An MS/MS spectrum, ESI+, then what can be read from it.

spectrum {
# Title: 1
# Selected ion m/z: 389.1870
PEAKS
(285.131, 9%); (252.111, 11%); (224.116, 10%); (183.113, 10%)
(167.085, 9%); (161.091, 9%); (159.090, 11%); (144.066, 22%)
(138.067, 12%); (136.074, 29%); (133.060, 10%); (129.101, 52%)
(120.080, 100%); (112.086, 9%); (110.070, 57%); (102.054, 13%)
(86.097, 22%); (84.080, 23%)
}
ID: Low-mass fragments fit 102.054 C4H8NO2+, 86.097 C5H12N+, 84.080 C5H10N+. Commonly read as 86.097 (leucine or isoleucine immonium), 84.080 (lysine or pipecolate immonium), though other structures fit. Observed at 163 s.

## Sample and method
Organism or sample type: Mus musculus
Mass spectrometer: impact
This injection: method: C18 RP-UHPLC, Bruker Maxis Impact, positive mode LC-MS/MS
Keywords: GNPS, Metabolomics, mus musculus
